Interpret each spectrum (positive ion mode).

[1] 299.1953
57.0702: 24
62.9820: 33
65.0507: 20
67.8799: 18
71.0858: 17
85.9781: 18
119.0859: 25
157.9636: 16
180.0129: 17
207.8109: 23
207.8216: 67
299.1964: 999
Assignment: Low-mass fragments fit 119.0859 C9H11+, 71.0858 C5H11+, 57.0702 C4H9+. Formula: undetermined. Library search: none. Eluted at 21.5 min.

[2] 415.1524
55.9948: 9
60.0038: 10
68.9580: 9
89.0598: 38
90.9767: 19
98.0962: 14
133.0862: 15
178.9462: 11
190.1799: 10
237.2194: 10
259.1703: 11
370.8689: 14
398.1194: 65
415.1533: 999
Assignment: Low-mass fragments fit 133.0862 C6H13O3+, 98.0962 C6H12N+, 89.0598 C4H9O2+. Often a marker: 133.0862 (polyethylene glycol unit), 89.0598 (polyethylene glycol unit); isomers are possible. Formula: undetermined. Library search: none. Eluted at 22.0 min.

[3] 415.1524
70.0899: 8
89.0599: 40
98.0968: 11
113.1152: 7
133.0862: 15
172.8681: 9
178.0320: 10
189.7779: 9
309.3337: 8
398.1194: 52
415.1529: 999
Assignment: Low-mass fragments fit 133.0862 C6H13O3+, 98.0968 C6H12N+, 89.0599 C4H9O2+. Often a marker: 133.0862 (polyethylene glycol unit), 89.0599 (polyethylene glycol unit); isomers are possible. Formula: undetermined. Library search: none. Eluted at 22.5 min.

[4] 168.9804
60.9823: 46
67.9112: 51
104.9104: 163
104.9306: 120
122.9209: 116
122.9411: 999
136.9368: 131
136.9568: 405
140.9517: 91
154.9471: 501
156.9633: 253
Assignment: Likely inorganic or metal-containing ion. (p = 0.80). Eluted at 22.7 min.

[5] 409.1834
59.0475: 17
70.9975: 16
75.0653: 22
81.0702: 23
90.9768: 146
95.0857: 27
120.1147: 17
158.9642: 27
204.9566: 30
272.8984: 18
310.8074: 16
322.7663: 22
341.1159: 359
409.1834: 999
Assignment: Low-mass fragments fit 95.0857 C7H11+, 81.0702 C6H9+. Formula: undetermined. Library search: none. Eluted at 24.3 min.

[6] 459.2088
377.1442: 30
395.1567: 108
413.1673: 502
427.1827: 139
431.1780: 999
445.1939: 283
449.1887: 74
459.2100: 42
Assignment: Precursor loses C2H4 to 431.1780, CH4O to 427.1827, C2H6O to 413.1673. Candidate ion formulas, none certain: C19H31N4O9+ (score 0.48, explains 84%); C18H35O13+ (score 0.43, explains 81%). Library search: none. Eluted at 24.9 min.

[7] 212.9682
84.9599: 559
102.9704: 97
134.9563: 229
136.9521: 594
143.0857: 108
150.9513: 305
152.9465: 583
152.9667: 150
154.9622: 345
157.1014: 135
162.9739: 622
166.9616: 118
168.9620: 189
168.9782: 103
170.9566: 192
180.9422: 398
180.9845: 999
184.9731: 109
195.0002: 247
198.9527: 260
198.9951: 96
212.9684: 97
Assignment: Likely inorganic or metal-containing ion. (p = 0.65). Eluted at 25.5 min.

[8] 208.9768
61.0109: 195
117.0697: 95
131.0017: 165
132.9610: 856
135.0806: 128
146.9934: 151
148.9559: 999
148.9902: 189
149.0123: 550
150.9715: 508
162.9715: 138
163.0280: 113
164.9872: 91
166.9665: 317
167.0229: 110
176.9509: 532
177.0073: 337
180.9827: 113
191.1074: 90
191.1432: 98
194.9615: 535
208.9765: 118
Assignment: Precursor loses CH4O to 176.9509, C2H2O to 166.9665, CH2O2 to 162.9715, C2H4O2 to 148.9559. Formula: undetermined. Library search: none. Eluted at 25.7 min.

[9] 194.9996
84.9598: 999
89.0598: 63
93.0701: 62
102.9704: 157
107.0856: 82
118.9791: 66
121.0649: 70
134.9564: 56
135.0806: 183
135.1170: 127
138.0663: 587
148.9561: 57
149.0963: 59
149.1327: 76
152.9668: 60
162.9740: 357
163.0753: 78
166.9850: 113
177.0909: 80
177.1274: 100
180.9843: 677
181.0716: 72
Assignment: Likely inorganic or metal-containing ion. (p = 0.80). Eluted at 27.1 min.

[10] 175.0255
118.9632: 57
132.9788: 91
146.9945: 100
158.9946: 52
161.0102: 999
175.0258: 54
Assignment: Reads as calcium adduct ion (CaC3H12O4Na+). (p = 0.62). Eluted at 27.2 min.

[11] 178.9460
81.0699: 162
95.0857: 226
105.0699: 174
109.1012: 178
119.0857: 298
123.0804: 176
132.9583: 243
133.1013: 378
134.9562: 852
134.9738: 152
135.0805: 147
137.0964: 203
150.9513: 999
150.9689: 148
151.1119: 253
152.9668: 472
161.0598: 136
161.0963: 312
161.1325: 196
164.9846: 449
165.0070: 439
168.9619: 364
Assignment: Precursor loses CO to 150.9513, CO2 to 134.9562. Formula: undetermined. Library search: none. Eluted at 27.5 min.

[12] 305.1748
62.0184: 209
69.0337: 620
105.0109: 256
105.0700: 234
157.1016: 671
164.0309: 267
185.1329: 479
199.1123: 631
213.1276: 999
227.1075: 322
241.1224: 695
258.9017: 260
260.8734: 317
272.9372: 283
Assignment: Composition C18H25O4+; not identified further. This scan alone may not settle the call. (p = 0.97). Eluted at 27.8 min.
Annotated peaks: 241.1224: C16H17O2+; 227.1075: C15H15O2+; 213.1276: C15H17O+; 199.1123: C14H15O+; 185.1329: C14H17+; 157.1016: C12H13+; 105.0700: C8H9+; 69.0337: C4H5O+

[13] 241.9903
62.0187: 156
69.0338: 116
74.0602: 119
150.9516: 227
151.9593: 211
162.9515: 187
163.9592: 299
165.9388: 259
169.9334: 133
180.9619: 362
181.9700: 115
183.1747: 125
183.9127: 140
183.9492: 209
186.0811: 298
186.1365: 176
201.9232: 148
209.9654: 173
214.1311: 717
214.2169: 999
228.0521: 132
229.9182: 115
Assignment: Likely inorganic or metal-containing ion. (p = 0.80). Eluted at 28.7 min.

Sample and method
MS platform: Q Exactive HF
Study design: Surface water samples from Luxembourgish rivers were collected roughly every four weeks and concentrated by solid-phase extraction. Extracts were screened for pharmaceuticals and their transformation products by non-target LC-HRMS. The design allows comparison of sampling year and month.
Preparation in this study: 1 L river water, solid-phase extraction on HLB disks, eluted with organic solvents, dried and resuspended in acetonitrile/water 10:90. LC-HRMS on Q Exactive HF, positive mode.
Method: LC-HRMS Q Exactive HF, positive mode
Extract: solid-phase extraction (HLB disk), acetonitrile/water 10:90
Setting: river, Luxembourg monitoring
Material: river surface water
Dataset: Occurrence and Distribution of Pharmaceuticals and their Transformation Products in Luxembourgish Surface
